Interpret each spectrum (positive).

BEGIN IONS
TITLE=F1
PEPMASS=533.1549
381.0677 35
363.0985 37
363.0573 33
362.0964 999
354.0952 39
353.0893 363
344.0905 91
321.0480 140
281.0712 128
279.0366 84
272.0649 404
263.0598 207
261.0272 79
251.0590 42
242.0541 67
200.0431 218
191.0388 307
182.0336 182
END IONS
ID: Candidate ion formulas, none certain: C20H29N4O11S+ (score 0.13, explains 100%). Retention 0.4 min.

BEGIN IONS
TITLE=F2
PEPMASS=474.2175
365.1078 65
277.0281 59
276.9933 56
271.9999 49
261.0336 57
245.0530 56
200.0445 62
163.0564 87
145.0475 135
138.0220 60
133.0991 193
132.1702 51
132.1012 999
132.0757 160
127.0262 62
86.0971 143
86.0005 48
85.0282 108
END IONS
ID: By mass alone: 86.0971 C5H12N+, 85.0282 C4H5O2+. Retention 0.4 min.

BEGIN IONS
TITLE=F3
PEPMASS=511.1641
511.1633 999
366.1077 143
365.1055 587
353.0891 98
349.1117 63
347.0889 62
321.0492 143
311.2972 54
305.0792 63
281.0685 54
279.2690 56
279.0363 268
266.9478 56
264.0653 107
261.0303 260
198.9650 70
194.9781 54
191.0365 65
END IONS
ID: Mass differences fit C6H10O5 to 349.1117. C18H32NaO15+; most likely C18H32O15 as [M+Na]+. No structure assigned. A better scan would help confirm this. Retention 0.9 min.

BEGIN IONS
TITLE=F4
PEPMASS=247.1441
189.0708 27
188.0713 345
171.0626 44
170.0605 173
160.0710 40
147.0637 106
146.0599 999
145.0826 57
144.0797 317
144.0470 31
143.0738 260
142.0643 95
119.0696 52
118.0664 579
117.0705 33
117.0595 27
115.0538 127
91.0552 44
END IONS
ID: Mass differences fit C3H9N to 188.0713. The ion is C14H19N2O2+. A better scan would help confirm this. Retention 1.3 min.

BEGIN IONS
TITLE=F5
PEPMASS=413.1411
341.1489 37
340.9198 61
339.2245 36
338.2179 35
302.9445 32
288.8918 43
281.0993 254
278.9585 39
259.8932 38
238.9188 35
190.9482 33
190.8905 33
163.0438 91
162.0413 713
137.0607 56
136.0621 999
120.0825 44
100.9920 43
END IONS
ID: Mass differences fit C5H8O4 to 281.0993. [M+H]+ of C15H20N6O8, probably N6-Threonylcarbamoyladenosine, CC(O)C(NC(=O)Nc1ncnc2c1ncn2C1OC(CO)C(O)C1O)C(=O)O. Class: Purine nucleosides. Retention 2.2 min.
Ranked candidates for C15H20N6O8 [M+H]+: N6-Threonylcarbamoyladenosine, CC(O)C(NC(=O)Nc1ncnc2c1ncn2C1OC(CO)C(O)C1O)C(=O)O 0.76 | not listed 0.24

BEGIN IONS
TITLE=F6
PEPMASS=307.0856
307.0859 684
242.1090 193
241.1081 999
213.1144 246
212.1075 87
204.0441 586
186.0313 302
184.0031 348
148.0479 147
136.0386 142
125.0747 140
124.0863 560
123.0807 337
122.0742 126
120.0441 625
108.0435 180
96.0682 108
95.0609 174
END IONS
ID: [M+H]+ of C13H14N4O3S; best candidate, uncertain: Cc1cc(C)nc(NS(=O)(=O)c2ccc(NC=O)cc2)n1. Retention 2.6 min.
Ranked candidates for C13H14N4O3S [M+H]+: Cc1cc(C)nc(NS(=O)(=O)c2ccc(NC=O)cc2)n1 0.70 | not listed 0.30

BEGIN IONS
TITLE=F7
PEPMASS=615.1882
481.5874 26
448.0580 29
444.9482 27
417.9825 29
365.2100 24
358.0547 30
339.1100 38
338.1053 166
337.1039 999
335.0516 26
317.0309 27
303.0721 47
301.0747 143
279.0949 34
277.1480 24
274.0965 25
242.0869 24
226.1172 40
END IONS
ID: No annotation. Retention 2.6 min.

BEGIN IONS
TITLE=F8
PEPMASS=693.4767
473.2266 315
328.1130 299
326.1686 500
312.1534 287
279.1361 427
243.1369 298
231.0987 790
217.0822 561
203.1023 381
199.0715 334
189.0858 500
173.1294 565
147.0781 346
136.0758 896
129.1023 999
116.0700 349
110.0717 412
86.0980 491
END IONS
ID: By mass alone: 173.1294 C8H17N2O2+, 110.0717 C5H8N3+. Retention 3.2 min.

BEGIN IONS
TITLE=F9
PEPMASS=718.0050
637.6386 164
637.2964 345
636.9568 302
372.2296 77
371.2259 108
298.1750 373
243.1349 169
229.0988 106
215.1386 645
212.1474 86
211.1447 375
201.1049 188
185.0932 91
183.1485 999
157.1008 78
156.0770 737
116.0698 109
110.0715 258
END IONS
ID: By mass alone: 156.0770 C6H10N3O2+, 110.0715 C5H8N3+. Retention 3.3 min.

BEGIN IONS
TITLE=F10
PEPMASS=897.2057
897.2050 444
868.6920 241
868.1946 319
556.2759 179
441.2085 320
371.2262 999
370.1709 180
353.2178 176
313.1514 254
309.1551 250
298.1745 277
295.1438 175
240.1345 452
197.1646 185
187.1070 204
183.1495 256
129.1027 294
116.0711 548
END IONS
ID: By mass alone: 129.1027 C6H13N2O+, 116.0711 C5H10NO2+. Retention 3.4 min.

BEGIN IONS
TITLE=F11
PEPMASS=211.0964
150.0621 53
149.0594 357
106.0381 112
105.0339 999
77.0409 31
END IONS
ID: [M+H]+ of C11H14O4, probably 2-(2-Hydroxyethoxy)ethyl benzoate, O=C(OCCOCCO)c1ccccc1. Retention 3.7 min.
Ranked candidates for C11H14O4 [M+H]+: 2-(2-Hydroxyethoxy)ethyl benzoate, O=C(OCCOCCO)c1ccccc1 0.75 | not listed 0.25

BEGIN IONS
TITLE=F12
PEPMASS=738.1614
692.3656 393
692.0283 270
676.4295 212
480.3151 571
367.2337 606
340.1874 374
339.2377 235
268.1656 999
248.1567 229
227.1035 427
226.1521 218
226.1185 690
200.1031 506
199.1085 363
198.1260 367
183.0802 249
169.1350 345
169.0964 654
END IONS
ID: No annotation. Retention 3.7 min.

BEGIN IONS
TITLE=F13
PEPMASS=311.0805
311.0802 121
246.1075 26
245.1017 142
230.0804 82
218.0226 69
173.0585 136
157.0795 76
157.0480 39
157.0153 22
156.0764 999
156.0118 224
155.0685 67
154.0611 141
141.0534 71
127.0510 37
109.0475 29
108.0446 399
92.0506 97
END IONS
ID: [M+H]+ of C12H14N4O4S, probably Sulfadimethoxine, COc1cc(NS(=O)(=O)c2ccc(N)cc2)nc(OC)n1. Class: Benzene and substituted derivatives. Retention 3.9 min.
Ranked candidates for C12H14N4O4S [M+H]+: Sulfadimethoxine, COc1cc(NS(=O)(=O)c2ccc(N)cc2)nc(OC)n1 0.78 | sulphamoprine, COc1cc(OC)nc(NS(=O)(=O)c2ccc(N)cc2)n1 0.09 | Sulfadoxine, COc1ncnc(NS(=O)(=O)c2ccc(N)cc2)c1OC 0.05 | not listed 0.08

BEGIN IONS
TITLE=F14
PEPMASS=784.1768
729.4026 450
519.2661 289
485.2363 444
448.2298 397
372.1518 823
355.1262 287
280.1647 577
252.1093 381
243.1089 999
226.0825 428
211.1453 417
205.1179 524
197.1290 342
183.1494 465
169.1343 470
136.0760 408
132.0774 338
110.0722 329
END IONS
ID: By mass alone: 169.1343 C9H17N2O+, 136.0760 C8H10NO+. Retention 4.0 min.

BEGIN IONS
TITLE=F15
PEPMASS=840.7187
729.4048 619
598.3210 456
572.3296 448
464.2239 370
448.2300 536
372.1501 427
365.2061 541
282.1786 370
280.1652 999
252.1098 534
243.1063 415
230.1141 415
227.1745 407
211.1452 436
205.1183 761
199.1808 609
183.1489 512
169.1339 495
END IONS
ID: Not annotated. Retention 4.2 min.

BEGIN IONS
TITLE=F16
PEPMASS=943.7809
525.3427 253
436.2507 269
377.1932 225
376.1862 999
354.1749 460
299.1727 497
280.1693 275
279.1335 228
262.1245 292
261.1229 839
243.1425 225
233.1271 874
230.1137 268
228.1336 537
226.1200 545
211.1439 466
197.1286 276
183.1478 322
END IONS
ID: No confident match or formula. Retention 4.4 min.

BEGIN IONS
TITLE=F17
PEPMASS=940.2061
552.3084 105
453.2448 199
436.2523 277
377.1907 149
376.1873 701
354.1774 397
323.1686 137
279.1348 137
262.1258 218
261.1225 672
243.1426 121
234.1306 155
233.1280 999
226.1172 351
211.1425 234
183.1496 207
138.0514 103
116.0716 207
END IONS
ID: By mass alone: 116.0716 C5H10NO2+. Retention 4.4 min.

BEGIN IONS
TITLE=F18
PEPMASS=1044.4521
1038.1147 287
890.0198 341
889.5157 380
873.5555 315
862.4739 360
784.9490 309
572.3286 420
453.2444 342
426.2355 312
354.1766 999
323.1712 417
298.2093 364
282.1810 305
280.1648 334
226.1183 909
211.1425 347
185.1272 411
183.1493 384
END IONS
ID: Not annotated. Retention 4.7 min.

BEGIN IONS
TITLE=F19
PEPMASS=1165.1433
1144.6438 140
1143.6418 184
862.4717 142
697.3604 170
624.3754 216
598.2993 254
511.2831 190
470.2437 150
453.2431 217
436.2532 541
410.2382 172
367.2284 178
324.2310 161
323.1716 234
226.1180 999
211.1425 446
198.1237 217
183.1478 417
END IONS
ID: No annotation. Retention 5.1 min.

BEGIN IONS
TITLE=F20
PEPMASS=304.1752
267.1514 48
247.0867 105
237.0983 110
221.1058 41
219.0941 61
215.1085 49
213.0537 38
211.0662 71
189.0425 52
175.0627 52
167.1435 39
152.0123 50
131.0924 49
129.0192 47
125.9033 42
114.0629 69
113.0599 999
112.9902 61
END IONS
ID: The ion is C14H26NO6+. A better scan would help confirm this. Retention 5.1 min.
Ranked candidates for C14H22O6 [M+NH4]+: C=C(C)C(=O)OCCOCCOCCOC(=O)C(=C)C 0.30 | not listed 0.70

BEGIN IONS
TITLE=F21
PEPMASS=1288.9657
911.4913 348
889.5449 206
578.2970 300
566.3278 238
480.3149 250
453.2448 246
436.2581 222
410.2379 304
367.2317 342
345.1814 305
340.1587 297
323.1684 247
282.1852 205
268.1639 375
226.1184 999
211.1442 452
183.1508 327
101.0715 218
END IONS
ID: By mass alone: 101.0715 C4H9N2O+. Retention 5.2 min.

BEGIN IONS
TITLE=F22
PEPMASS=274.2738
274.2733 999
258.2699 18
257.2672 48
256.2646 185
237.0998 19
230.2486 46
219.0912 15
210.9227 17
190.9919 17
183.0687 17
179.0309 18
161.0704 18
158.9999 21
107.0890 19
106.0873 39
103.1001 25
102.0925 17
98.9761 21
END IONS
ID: Mass differences fit H2O to 256.2646. By mass alone: 106.0873 C4H12NO2+. Candidate ion formulas, none certain: C16H36NO2+ (score 0.85, explains 31%). The first would be C16H35NO2 as [M+H]+. Retention 5.3 min.

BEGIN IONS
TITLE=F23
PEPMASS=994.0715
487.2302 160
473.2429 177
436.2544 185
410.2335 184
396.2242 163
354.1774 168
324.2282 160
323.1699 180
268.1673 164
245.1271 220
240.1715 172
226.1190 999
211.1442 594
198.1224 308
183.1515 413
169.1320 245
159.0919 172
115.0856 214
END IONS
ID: By mass alone: 159.0919 C10H11N2+. Retention 5.7 min.

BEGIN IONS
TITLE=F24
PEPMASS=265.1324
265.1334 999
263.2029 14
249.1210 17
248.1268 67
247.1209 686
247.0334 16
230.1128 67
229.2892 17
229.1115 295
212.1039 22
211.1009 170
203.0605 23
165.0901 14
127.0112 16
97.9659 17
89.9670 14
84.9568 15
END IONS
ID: Tentative composition C17H17N2O+. A better scan would help confirm this. Retention 6.1 min.

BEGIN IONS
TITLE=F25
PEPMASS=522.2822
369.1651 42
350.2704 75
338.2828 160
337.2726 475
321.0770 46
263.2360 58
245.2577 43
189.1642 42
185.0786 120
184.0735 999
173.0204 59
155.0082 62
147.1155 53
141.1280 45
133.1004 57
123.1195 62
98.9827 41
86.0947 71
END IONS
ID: Tentative composition C24H45NO9P+. Class: Glycerophospholipids. A better scan would help confirm this. Retention 6.2 min.

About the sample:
Organism or sample type: Homo sapiens
MS platform: maXis
Material: breast milk
Extract: methanol-water (4:1)
Method: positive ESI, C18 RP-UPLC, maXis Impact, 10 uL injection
Clinical group: healthy
Keywords: breast milk, GNPS, SEED CMI
Repository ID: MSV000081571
